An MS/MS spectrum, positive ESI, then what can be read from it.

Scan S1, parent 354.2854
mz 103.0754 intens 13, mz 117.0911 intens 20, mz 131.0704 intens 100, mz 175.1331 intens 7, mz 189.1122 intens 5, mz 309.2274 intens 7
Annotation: Ion C17H40NO6+, likely [M+NH4]+ of C17H36O6; structure open. Class: Organooxygen compounds. This scan alone may not settle the call. Observed at 5.5 min.
Annotated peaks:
  m/z 309.2274 C15H33O6+ (loss of C2H7N)
  m/z 189.1122 C9H17O4+
  m/z 175.1331 C9H19O3+
  m/z 131.0704 C6H11O3+
  m/z 117.0911 C6H13O2+
  m/z 103.0754 C5H11O2+
Structure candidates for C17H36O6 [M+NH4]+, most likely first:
  CCOCC(C)OCC(C)OCC(C)OCC(C)OCC(C)O: 38%
  CCOC(C)COC(C)COC(C)COC(C)COC(C)CO: 10%
  CCOCCCOCCCOCCCOCCCOCCCO (in silico): 3%
  something else: 49%

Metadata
Source given for the study: environmental samples
MS platform: Q Exactive
Material: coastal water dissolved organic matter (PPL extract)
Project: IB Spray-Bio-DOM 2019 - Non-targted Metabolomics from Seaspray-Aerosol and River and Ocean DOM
